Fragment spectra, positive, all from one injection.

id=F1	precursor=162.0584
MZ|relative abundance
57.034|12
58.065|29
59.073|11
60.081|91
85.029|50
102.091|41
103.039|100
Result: By mass alone: 102.091 C5H12NO+, 85.029 C4H5O2+, 60.081 C3H10N+, 58.065 C3H8N+, 57.034 C3H5O+. Possible markers: 85.029 (the acylcarnitine marker). The spectrum may be mixed. tR 10.4 min. Collision energy 53.

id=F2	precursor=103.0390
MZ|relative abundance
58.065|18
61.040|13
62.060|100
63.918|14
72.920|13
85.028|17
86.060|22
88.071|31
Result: The ion is C4H7O3+. A better scan would help confirm this. Some main peaks are unassigned, so the spectrum may be mixed. tR 10.4 min. Collision energy 53.

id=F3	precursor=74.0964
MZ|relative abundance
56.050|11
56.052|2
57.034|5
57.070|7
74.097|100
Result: The ion is C4H12N+. tR 10.4 min. Collision energy 53.

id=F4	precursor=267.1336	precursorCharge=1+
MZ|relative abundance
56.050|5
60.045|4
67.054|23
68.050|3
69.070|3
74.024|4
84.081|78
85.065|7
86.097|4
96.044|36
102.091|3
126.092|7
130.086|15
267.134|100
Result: Fragment formulas: 96.044 C5H6NO+, 84.081 C5H10N+, 67.054 C5H7+. Ion C13H19N2O4+, likely [M+H]+ of C13H18N2O4; structure open. Likely class: Carboxylic acids and derivatives. tR 10.5 min. Collision energy 53.
Ranked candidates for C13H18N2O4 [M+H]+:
CC(=O)NC(CCCCn1ccc(=O)cc1)C(=O)O (in silico): 0.12
CC(=O)NC(CCCC[n+]1cccc(O)c1)C(=O)[O-] (in silico): 0.03
other: 0.85

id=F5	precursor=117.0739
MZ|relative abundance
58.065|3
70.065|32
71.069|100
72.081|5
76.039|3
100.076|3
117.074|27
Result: The ion is C5H10NO2+. What was isolated is the M+1 isotope of that ion. tR 10.5 min. Collision energy 53.

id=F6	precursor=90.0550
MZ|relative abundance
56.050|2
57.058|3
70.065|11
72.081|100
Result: The ion is C3H8NO2+. Some main peaks are unassigned, so the spectrum may be mixed. The spectrum may be mixed. tR 10.5 min. Collision energy 53.

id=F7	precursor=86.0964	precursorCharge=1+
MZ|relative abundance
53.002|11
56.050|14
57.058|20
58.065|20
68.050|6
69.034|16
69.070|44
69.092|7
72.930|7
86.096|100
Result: Fragment formulas: 69.070 C5H9+, 58.065 C3H8N+, 56.050 C3H6N+. Ion C5H12N+, likely [M+H]+ of C5H11N; structure open. tR 10.5 min. Collision energy 53.
Ranked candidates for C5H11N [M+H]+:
pentan-2-imine, CCCC(C)=N: 0.11
Piperidine, C1CCNCC1: 0.10
other: 0.79

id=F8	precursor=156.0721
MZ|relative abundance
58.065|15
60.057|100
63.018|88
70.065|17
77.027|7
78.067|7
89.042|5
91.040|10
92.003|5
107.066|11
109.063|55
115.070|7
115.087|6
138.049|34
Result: Unknown. tR 10.5 min. Collision energy 53.

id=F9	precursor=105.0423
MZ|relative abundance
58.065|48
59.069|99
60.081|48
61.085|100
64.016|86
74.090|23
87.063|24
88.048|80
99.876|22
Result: Unassigned. tR 10.5 min. Collision energy 53.

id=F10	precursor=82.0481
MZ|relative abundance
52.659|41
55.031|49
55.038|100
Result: The ion is C4H5N2+. What was isolated is the M+1 isotope of that ion. tR 10.6 min. Collision energy 53.

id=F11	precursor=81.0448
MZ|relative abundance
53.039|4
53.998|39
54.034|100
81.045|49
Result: Ion C4H5N2+, likely [M+H]+ of C4H4N2; structure open. tR 10.6 min. Collision energy 53.
Ranked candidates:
Pyrimidine, c1cncnc1 as [M+H]+: 0.34
1H-imidazol-5-ylmethanol, OCc1cnc[nH]1 as [M+H-H2O]+: 0.07
Pyrazine, c1cnccn1 as [M+H]+: 0.03
other: 0.56

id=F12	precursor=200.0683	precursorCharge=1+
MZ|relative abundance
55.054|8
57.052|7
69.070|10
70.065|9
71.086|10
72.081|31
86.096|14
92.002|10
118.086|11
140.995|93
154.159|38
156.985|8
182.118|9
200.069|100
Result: Ion C7H15KNO3+, likely [M+K]+ of C7H15NO3; structure open. Likely class: Organonitrogen compounds. Another ion of the same compound would help confirm this. tR 10.6 min. Collision energy 53.

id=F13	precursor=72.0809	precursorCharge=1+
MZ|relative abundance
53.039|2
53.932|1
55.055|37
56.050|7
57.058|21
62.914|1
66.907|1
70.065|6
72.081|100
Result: Assigned ions: 56.050 C3H6N+, 55.055 C4H7+. The ion is C4H10N+. May be an in-source fragment. tR 10.6 min. Collision energy 53.

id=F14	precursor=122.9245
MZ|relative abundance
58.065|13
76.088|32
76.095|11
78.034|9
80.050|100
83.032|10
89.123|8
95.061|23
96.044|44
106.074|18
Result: Not annotated. tR 10.7 min. Collision energy 53.

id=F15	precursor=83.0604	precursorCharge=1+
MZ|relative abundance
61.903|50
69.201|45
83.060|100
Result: The ion is C4H7N2+. A better scan would help confirm this. tR 10.7 min. Collision energy 53.

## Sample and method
Organism: Mus musculus
Instrument: Thermo Q Exactive Orbitrap
Preparation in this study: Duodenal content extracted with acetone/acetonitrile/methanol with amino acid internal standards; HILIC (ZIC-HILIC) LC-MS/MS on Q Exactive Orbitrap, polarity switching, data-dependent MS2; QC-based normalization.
Sample metadata: treatment: vehicle (saline); time: 4 h after injection; material: duodenum intestinal content; chromatography: HILIC; Merck SeQuant ZIC-HILIC (150 x 2.1 mm, 5 µm); sample source: Intestinal content
Study: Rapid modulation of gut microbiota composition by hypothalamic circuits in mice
